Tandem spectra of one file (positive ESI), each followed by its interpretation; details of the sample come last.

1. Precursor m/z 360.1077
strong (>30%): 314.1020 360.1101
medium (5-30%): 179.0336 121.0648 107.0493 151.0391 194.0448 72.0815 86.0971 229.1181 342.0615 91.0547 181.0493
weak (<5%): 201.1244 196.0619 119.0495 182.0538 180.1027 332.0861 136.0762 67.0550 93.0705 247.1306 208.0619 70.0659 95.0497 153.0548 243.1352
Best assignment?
Fragments with one fitting formula: 121.0648 C8H9O+, 107.0493 C7H7O+, 91.0547 C7H7+, 86.0971 C5H12N+. RT 2.0 min.

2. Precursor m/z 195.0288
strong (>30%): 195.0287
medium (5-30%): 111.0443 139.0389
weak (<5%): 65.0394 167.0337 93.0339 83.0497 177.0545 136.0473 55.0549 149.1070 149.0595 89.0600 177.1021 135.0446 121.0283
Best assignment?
Fragments with one fitting formula: 139.0389 C7H7O3+, 93.0339 C6H5O+, 83.0497 C5H7O+. RT 2.0 min.

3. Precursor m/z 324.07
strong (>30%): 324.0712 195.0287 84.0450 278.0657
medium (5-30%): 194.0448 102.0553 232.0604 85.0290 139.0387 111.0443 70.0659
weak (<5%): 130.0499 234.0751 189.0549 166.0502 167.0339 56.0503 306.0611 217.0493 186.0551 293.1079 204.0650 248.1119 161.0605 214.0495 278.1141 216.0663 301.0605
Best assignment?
Fragments with one fitting formula: 111.0443 C6H7O2+, 102.0553 C4H8NO2+, 85.0290 C4H5O2+, 84.0450 C4H6NO+. Commonly read as 84.0450 (glutamate or glutamine fragment), though other structures fit. RT 2.0 min.

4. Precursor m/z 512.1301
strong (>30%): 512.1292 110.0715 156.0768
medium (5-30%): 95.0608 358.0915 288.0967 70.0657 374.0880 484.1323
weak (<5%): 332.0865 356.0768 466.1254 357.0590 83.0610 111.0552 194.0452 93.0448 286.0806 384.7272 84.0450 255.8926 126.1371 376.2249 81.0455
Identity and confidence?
Fragments with one fitting formula: 156.0768 C6H10N3O2+, 110.0715 C5H8N3+, 95.0608 C5H7N2+, 83.0610 C4H7N2+, 70.0657 C4H8N+. Commonly read as 110.0715 (histidine immonium), though other structures fit. RT 2.0 min.

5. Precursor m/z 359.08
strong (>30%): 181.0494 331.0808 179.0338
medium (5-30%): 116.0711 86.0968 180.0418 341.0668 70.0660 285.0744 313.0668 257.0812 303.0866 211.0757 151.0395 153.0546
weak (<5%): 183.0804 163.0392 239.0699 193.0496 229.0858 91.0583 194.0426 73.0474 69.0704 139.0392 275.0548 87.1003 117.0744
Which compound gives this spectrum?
Reads as calcium adduct ion (CaC17H19O6+). RT 2.0 min.

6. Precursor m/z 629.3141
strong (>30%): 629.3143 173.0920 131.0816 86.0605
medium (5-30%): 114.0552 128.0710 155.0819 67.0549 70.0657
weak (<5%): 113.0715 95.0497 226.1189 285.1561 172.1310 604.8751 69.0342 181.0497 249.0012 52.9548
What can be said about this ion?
Fragments with one fitting formula: 173.0920 C7H13N2O3+, 155.0819 C7H11N2O2+, 131.0816 C5H11N2O2+, 128.0710 C6H10NO2+, 114.0552 C5H8NO2+, 86.0605 C4H8NO+, 70.0657 C4H8N+. RT 2.0 min.

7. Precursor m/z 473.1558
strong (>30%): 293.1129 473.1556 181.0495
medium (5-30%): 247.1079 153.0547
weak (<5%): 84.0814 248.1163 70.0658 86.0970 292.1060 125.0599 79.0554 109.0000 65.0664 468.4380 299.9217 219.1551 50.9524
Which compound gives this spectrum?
Fragments with one fitting formula: 153.0547 C8H9O3+. RT 2.1 min.

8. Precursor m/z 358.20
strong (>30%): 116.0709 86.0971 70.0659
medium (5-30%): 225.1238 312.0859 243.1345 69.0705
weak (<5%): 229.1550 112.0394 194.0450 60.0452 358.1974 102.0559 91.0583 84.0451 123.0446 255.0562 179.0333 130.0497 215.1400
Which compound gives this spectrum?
Fragments with one fitting formula: 116.0709 C5H10NO2+, 86.0971 C5H12N+. Commonly read as 86.0971 (leucine or isoleucine immonium), though other structures fit. RT 2.1 min.

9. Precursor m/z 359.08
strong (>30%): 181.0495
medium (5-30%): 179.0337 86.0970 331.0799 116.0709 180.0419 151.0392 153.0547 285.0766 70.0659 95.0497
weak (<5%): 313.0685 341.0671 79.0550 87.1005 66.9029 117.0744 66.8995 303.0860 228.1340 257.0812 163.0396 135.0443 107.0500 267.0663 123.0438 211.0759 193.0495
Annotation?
Reads as calcium adduct ion (CaC17H19O6+). RT 2.1 min.

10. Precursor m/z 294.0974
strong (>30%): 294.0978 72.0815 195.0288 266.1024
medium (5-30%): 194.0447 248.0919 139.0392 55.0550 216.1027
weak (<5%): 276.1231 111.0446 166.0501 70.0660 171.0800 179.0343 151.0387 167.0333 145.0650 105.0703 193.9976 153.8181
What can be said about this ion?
Fragments with one fitting formula: 139.0392 C7H7O3+. RT 2.2 min.

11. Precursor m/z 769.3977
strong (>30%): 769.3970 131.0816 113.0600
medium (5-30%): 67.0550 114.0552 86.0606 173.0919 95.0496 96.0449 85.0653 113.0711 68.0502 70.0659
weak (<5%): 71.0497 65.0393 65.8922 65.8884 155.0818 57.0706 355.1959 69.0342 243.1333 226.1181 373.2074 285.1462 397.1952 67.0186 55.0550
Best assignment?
Fragments with one fitting formula: 173.0919 C7H13N2O3+, 155.0818 C7H11N2O2+, 131.0816 C5H11N2O2+, 114.0552 C5H8NO2+, 113.0711 C5H9N2O+, 113.0600 C6H9O2+, 96.0449 C5H6NO+, 95.0496 C6H7O+, 86.0606 C4H8NO+, 85.0653 C5H9O+, 71.0497 C4H7O+. RT 2.2 min.

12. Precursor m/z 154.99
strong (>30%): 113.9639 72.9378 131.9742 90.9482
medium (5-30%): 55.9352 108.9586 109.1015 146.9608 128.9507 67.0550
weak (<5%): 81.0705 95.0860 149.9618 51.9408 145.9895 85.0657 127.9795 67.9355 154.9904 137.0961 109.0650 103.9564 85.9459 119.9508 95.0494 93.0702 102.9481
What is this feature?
Reads as inorganic or metal-containing ion. RT 2.3 min.

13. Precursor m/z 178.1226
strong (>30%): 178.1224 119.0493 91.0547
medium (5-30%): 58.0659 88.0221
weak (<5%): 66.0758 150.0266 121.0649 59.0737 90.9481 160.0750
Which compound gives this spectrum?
Fragments with one fitting formula: 121.0649 C8H9O+, 91.0547 C7H7+. Commonly read as 91.0547 (benzyl or tropylium), though other structures fit. RT 2.3 min.

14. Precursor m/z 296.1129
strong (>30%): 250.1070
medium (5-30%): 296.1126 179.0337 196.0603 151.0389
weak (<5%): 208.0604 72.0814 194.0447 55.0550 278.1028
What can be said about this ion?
Fragments with one fitting formula: 151.0389 C8H7O3+. RT 2.3 min.

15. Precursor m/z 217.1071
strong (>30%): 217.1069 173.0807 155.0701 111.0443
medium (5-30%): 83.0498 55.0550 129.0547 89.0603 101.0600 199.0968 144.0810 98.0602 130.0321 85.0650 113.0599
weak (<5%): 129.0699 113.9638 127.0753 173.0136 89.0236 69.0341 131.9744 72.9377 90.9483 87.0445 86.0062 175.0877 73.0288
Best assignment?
Fragments with one fitting formula: 144.0810 C10H10N+, 129.0547 C6H9O3+, 113.0599 C6H9O2+, 111.0443 C6H7O2+, 101.0600 C5H9O2+, 98.0602 C5H8NO+, 89.0603 C4H9O2+, 85.0650 C5H9O+, 83.0498 C5H7O+. Commonly read as 89.0603 (polyethylene glycol unit), though other structures fit. RT 2.3 min.

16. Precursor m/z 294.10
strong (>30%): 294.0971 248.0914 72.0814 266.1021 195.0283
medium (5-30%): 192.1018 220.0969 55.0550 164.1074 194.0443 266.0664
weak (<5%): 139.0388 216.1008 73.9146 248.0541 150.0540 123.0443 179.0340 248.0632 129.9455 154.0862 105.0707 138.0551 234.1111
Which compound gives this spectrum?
Fragments with one fitting formula: 164.1074 C10H14NO+. RT 2.3 min.

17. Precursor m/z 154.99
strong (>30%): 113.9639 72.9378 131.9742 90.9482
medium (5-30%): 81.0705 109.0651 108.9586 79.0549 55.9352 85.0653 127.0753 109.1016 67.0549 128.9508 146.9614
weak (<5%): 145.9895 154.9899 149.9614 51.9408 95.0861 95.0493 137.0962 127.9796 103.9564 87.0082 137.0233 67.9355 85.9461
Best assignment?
Reads as inorganic or metal-containing ion. RT 2.3 min.

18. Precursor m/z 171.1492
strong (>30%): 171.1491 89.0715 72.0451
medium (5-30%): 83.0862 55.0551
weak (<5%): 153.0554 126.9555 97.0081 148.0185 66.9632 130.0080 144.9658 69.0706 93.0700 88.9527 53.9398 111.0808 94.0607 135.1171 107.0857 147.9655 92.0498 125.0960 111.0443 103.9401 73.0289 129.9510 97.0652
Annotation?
Fragments with one fitting formula: 89.0715 C3H9N2O+, 83.0862 C6H11+. RT 2.3 min.

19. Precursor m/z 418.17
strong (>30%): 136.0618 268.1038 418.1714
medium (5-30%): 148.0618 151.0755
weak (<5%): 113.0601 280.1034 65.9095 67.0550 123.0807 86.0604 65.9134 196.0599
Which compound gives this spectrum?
Fragments with one fitting formula: 148.0618 C6H6N5+, 136.0618 C5H6N5+. Commonly read as 136.0618 (protonated adenine), though other structures fit. RT 2.3 min.

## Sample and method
Species: Epicoccum nigrum
Acquired on: Q Exactive Plus
Preparation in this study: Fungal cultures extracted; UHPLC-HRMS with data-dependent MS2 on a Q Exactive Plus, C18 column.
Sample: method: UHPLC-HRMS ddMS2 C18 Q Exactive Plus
Dataset: environmental fungi dataset 01
